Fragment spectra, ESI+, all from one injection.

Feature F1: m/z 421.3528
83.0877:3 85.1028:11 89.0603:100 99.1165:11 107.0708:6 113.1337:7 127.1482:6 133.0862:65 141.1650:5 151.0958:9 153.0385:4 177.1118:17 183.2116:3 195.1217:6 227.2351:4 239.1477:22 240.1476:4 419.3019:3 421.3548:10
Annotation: Tentatively 2-[2-[2-[2-(2-tridecoxyethoxy)ethoxy]ethoxy]ethoxy]ethanol, CCCCCCCCCCCCCOCCOCCOCCOCCOCCO or a related isomer (C23H48O6, [M+H]+). (p = 0.51). Eluted at 333 s.
Chance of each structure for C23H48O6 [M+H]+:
- 0.43 2-[2-[2-[2-(2-tridecoxyethoxy)ethoxy]ethoxy]ethoxy]ethanol, CCCCCCCCCCCCCOCCOCCOCCOCCOCCO
- 0.04 CC(C)CC(C)CC(C)CC(C)COCCOCCOCCOCCOCCO
- 0.03 CC(C)CC(C)CCCC(C)CCOCCOCCOCCOCCOCCO
- 0.50 none of these
Fragment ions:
- 99.1165: C7H15+
- 107.0708: C4H11O3+
- 113.1337: C8H17+
- 127.1482: C9H19+
- 141.1650: C10H21+
- 151.0958: C6H15O4+
- 421.3548: precursor

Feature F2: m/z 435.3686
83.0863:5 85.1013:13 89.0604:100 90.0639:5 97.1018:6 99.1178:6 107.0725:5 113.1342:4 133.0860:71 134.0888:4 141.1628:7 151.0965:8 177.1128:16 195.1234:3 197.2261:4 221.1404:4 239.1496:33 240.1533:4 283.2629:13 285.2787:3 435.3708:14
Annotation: Tentatively CCCCCCCCCCCCCCOCCOCCOCCOCCOCCO or a related isomer (C24H50O6, [M+H]+). (p = 0.52). Eluted at 356 s.
Chance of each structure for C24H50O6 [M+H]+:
- 0.47 CCCCCCCCCCCCCCOCCOCCOCCOCCOCCO
- 0.53 none of these
Fragment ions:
- 83.0863: C6H11+
- 85.1013: C6H13+
- 97.1018: C7H13+
- 99.1178: C7H15+
- 151.0965: C6H15O4+
- 197.2261: C14H29+
- 239.1496: C10H23O6+
- 435.3708: precursor

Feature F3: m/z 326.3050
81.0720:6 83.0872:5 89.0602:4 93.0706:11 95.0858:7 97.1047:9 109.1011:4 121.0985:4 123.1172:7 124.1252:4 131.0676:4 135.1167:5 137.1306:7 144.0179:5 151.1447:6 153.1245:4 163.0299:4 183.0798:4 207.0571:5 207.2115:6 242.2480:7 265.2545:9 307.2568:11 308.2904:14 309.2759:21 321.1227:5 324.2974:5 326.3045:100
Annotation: Composition C20H40NO2+; not identified further. Eluted at 343 s.

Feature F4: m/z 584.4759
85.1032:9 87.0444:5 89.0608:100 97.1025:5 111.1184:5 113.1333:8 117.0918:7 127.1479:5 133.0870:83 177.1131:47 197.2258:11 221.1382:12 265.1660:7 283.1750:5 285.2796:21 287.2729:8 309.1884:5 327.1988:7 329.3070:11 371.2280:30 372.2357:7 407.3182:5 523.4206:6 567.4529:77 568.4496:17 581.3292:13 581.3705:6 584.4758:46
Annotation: Tentatively CCCCCCCCCCCCCCOCCOCCOCCOCCOCCOCCOCCOCCO or a related isomer (C30H62O9, [M+NH4]+). (p = 0.52). Eluted at 347 s.
Chance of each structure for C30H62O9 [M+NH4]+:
- 0.42 CCCCCCCCCCCCCCOCCOCCOCCOCCOCCOCCOCCOCCO
- 0.58 none of these
Fragment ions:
- 87.0444: C4H7O2+
- 89.0608: C4H9O2+
- 97.1025: C7H13+
- 113.1333: C8H17+
- 117.0918: C6H13O2+
- 127.1479: C9H19+
- 133.0870: C6H13O3+
- 177.1131: C8H17O4+
- 197.2258: C14H29+
- 221.1382: C10H21O5+
- 265.1660: C12H25O6+
- 283.1750: C12H27O7+
- 285.2796: C18H37O2+
- 287.2729: C21H35+
- 371.2280: C16H35O9+
- 523.4206: C28H59O8+ loss of C2H7NO
- 584.4758: precursor

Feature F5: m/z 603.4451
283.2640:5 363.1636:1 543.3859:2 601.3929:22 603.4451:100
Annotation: Best ion formula, uncertain: C31H64NaO9+. Another ion of the same compound would help confirm this. Eluted at 369 s.

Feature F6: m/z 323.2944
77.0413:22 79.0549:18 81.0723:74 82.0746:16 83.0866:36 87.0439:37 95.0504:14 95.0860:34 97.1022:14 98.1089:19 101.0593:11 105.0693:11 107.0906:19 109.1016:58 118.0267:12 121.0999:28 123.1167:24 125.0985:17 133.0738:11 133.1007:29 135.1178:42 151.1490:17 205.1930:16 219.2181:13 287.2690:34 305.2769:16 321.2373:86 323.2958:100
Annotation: Composition C21H39O2+; not identified further. Eluted at 326 s.

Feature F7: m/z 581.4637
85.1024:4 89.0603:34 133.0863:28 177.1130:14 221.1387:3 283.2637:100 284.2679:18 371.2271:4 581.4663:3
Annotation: C31H65O9+; most likely C31H64O9 as [M+H]+. No structure assigned. (p = 0.81). Eluted at 368 s.
Chance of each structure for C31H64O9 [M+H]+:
- 0.47 CCCCCCCCCCCCCCCOCCOCCOCCOCCOCCOCCOCCOCCO
- 0.53 none of these
Fragment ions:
- 85.1024: C6H13+
- 283.2637: C18H35O2+
- 581.4663: precursor

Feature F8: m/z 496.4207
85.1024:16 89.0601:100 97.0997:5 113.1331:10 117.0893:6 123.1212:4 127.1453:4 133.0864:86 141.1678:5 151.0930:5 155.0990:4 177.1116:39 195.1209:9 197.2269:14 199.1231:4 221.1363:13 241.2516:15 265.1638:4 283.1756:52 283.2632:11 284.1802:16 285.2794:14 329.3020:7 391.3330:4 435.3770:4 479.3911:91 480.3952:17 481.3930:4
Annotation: Tentatively 3,6,9,12,15,18-Hexaoxadotriacontan-1-ol, CCCCCCCCCCCCCCOCCOCCOCCOCCOCCOCCO or a related isomer (C26H54O7, [M+NH4]+). (p = 0.64). Eluted at 353 s.
Chance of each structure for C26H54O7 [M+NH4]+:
- 0.64 3,6,9,12,15,18-Hexaoxadotriacontan-1-ol, CCCCCCCCCCCCCCOCCOCCOCCOCCOCCOCCO
- 0.36 none of these
Fragment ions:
- 85.1024: C6H13+
- 113.1331: C8H17+
- 197.2269: C14H29+
- 241.2516: C16H33O+
- 265.1638: C12H25O6+
- 283.1756: C12H27O7+

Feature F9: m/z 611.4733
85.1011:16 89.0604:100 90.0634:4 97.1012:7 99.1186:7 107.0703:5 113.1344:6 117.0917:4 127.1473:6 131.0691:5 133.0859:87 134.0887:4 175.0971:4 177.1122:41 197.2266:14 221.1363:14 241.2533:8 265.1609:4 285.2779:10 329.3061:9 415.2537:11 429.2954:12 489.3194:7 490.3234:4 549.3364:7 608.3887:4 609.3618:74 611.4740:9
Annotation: Tentatively CCCCCCCCCCCCCCOCCOCCOCCOCCOCCOCCOCCOCCOCCO or a related isomer (C32H66O10, [M+H]+). (p = 0.51). Eluted at 345 s.
Chance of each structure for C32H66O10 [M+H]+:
- 0.34 CCCCCCCCCCCCCCOCCOCCOCCOCCOCCOCCOCCOCCOCCO
- 0.66 none of these
Fragment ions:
- 85.1011: C6H13+
- 89.0604: C4H9O2+
- 97.1012: C7H13+
- 107.0703: C4H11O3+
- 117.0917: C6H13O2+
- 127.1473: C9H19+
- 133.0859: C6H13O3+
- 175.0971: C8H15O4+
- 177.1122: C8H17O4+
- 197.2266: C14H29+
- 241.2533: C16H33O+
- 265.1609: C19H21O+
- 285.2779: C18H37O2+
- 329.3061: C20H41O3+
- 415.2537: C18H39O10+
- 611.4740: precursor

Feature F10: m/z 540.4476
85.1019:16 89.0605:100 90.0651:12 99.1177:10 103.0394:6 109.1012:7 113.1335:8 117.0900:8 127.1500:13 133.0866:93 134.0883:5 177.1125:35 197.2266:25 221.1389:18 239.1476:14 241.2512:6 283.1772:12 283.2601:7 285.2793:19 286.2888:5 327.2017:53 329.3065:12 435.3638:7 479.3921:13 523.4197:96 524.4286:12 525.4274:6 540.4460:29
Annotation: Tentatively CCCCCCCCCCCCCCOCCOCCOCCOCCOCCOCCOCCO or a related isomer (C28H58O8, [M+NH4]+). Class: Organooxygen compounds. (p = 0.50). Eluted at 351 s.
Chance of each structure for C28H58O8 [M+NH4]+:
- 0.50 CCCCCCCCCCCCCCOCCOCCOCCOCCOCCOCCOCCO
- 0.50 none of these
Fragment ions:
- 85.1019: C6H13+
- 99.1177: C7H15+
- 103.0394: C4H7O3+
- 109.1012: C8H13+
- 113.1335: C8H17+
- 197.2266: C14H29+
- 283.1772: C12H27O7+
- 285.2793: C18H37O2+
- 327.2017: C14H31O8+
- 479.3921: C26H55O7+ loss of C2H7NO
- 523.4197: C28H59O8+ loss of NH3
- 540.4460: precursor

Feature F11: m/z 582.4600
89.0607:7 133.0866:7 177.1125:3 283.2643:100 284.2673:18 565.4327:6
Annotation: Tentatively CCCCCCCCCCCCCCCC(=O)OCCOCCOCCOCCOCCOCCOCCO or a related isomer (C30H60O9, [M+NH4]+). (p = 0.53). Eluted at 370 s.
Chance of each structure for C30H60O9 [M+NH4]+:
- 0.44 CCCCCCCCCCCCCCCC(=O)OCCOCCOCCOCCOCCOCCOCCO
- 0.56 none of these
Fragment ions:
- 89.0607: C4H9O2+
- 133.0866: C6H13O3+
- 283.2643: C18H35O2+
- 565.4327: C30H61O9+ loss of NH3

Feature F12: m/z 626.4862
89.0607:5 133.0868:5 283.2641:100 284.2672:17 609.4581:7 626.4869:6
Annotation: Tentatively CCCCCCCCCCCCCCCC(=O)OCCOCCOCCOCCOCCOCCOCCOCCO or a related isomer (C32H64O10, [M+NH4]+). (p = 0.52). Eluted at 370 s.
Chance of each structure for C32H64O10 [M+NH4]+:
- 0.40 CCCCCCCCCCCCCCCC(=O)OCCOCCOCCOCCOCCOCCOCCOCCO
- 0.60 none of these
Fragment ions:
- 89.0607: C4H9O2+
- 133.0868: C6H13O3+
- 283.2641: C18H35O2+
- 609.4581: C32H65O10+ loss of NH3
- 626.4869: precursor

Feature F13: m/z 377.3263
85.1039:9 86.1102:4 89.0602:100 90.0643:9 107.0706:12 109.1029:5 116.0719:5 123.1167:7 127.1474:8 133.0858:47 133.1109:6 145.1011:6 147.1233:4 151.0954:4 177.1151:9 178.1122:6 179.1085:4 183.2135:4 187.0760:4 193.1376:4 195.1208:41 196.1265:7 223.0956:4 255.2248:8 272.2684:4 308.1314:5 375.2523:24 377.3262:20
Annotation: Low-mass fragments fit 145.1011 C11H13+, 127.1474 C9H19+, 123.1167 C9H15+, 116.0719 C5H10NO2+, 107.0706 C4H11O3+, 89.0602 C4H9O2+. Eluted at 338 s.

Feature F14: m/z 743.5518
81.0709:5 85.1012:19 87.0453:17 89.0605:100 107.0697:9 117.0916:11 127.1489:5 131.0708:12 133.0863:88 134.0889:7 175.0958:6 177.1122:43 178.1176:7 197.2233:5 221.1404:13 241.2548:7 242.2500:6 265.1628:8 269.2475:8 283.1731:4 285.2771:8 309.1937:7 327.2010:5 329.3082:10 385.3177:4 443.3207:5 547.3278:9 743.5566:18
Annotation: C38H79O13+; most likely C38H78O13 as [M+H]+. No structure assigned. (p = 0.79). Eluted at 340 s.
Chance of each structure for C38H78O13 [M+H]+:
- 0.46 CCCCCCCCCCCCCCOCCOCCOCCOCCOCCOCCOCCOCCOCCOCCOCCOCCO
- 0.54 none of these
Fragment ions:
- 81.0709: C6H9+
- 85.1012: C6H13+
- 87.0453: C4H7O2+
- 89.0605: C4H9O2+
- 107.0697: C4H11O3+
- 117.0916: C6H13O2+
- 127.1489: C9H19+
- 131.0708: C6H11O3+
- 133.0863: C6H13O3+
- 175.0958: C8H15O4+
- 177.1122: C8H17O4+
- 221.1404: C10H21O5+
- 241.2548: C16H33O+
- 269.2475: C17H33O2+
- 309.1937: C14H29O7+
- 327.2010: C14H31O8+
- 329.3082: C20H41O3+
- 743.5566: precursor

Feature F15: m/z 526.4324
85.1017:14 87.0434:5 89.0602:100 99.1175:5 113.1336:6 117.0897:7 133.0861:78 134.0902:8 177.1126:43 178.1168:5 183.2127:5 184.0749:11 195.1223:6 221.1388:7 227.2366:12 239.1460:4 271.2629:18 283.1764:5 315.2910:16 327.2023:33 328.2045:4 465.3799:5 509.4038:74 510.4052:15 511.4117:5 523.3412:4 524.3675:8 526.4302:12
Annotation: C27H60NO8+; most likely C27H56O8 as [M+NH4]+. No structure assigned. (p = 0.90). Eluted at 329 s.
Chance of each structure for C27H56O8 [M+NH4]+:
- 0.11 CCCCCCCCCCCCCOCCOCCOCCOCCOCCOCCOCCO
- 0.11 CC(C)CCCCCCCCCCOCCOCCOCCOCCOCCOCCOCCO
- 0.78 none of these
Fragment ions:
- 85.1017: C6H13+
- 87.0434: C4H7O2+
- 99.1175: C7H15+
- 113.1336: C8H17+
- 195.1223: C8H19O5+
- 227.2366: C15H31O+
- 271.2629: C17H35O2+
- 283.1764: C12H27O7+
- 327.2023: C14H31O8+
- 465.3799: C25H53O7+ loss of C2H7NO
- 509.4038: C27H57O8+ loss of NH3
- 526.4302: precursor

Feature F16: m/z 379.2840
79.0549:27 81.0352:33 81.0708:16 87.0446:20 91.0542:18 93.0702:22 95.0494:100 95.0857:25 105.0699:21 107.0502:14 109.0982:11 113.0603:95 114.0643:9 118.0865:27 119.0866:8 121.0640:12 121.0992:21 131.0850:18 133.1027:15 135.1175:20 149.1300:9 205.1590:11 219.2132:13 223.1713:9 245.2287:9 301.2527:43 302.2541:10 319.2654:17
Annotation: Tentatively Persenone A, CCCCCC=CCC=CCCCCCC=CC(=O)CC(O)COC(C)=O or a related isomer (C23H38O4, [M+H]+). (p = 0.50). Eluted at 352 s.
Chance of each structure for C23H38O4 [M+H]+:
- 0.50 Persenone A, CCCCCC=CCC=CCCCCCC=CC(=O)CC(O)COC(C)=O
- 0.50 none of these
Fragment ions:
- 79.0549: C6H7+
- 81.0708: C6H9+
- 87.0446: C4H7O2+
- 91.0542: C7H7+
- 93.0702: C7H9+
- 95.0494: C6H7O+
- 95.0857: C7H11+
- 105.0699: C8H9+
- 107.0502: C7H7O+
- 113.0603: C6H9O2+
- 119.0866: C9H11+
- 121.0640: C8H9O+
- 131.0850: C10H11+
- 133.1027: C10H13+
- 135.1175: C10H15+
- 205.1590: C14H21O+
- 223.1713: C14H23O2+
- 245.2287: C18H29+
- 301.2527: C21H33O+ loss of C2H6O3
- 319.2654: C21H35O2+ loss of C2H4O2

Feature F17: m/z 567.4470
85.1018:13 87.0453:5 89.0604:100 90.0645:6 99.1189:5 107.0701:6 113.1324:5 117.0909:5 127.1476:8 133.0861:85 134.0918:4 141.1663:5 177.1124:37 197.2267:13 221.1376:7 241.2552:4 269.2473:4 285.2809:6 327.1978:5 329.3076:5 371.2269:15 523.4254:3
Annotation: Tentatively CCCCCCCCCCCCCCOCCOCCOCCOCCOCCOCCOCCOCCO or a related isomer (C30H62O9, [M+H]+). (p = 0.51). Eluted at 346 s.
Chance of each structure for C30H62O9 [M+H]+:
- 0.30 CCCCCCCCCCCCCCOCCOCCOCCOCCOCCOCCOCCOCCO
- 0.70 none of these
Fragment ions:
- 85.1018: C6H13+
- 87.0453: C4H7O2+
- 89.0604: C4H9O2+
- 107.0701: C4H11O3+
- 113.1324: C8H17+
- 117.0909: C6H13O2+
- 127.1476: C9H19+
- 133.0861: C6H13O3+
- 177.1124: C8H17O4+
- 197.2267: C14H29+
- 221.1376: C10H21O5+
- 285.2809: C18H37O2+
- 329.3076: C20H41O3+
- 371.2269: C16H35O9+

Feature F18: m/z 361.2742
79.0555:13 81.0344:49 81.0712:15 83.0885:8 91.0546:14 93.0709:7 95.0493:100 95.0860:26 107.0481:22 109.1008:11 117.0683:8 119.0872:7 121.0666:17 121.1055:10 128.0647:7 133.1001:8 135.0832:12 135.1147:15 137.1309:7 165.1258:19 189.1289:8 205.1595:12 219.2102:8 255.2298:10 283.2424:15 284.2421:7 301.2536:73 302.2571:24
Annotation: Best ion formula, uncertain: C23H37O3+. (p = 0.78). Eluted at 352 s.
Fragment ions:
- 79.0555: C6H7+
- 81.0344: C5H5O+
- 81.0712: C6H9+
- 91.0546: C7H7+
- 93.0709: C7H9+
- 95.0493: C6H7O+
- 95.0860: C7H11+
- 109.1008: C8H13+
- 189.1289: C13H17O+
- 205.1595: C14H21O+
- 219.2102: C16H27+
- 283.2424: C21H31+ loss of C2H6O3
- 301.2536: C21H33O+ loss of C2H4O2

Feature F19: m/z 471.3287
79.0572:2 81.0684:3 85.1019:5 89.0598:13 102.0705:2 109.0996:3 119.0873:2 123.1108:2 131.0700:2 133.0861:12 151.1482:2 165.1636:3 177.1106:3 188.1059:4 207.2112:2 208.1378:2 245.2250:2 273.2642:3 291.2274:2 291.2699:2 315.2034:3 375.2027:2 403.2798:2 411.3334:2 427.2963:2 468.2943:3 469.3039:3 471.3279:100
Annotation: Low-mass fragments fit 151.1482 C11H19+, 89.0598 C4H9O2+, 85.1019 C6H13+. Eluted at 337 s.

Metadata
Source: Homo sapiens
Instrument: maXis
Preparation in this study: Fecal extracts analysed by untargeted LC-MS/MS on a Bruker maXis qTOF mass spectrometer.
Method: maXis qTOF LC-MS/MS
Plant types per week: fewer than 5
Material: feces
Title: Feature-Based Molecular Networking Workshop - American Gut subset with metadata for plant consumption
Tags: AMG, workshop, feature-based molecular networking
Accession: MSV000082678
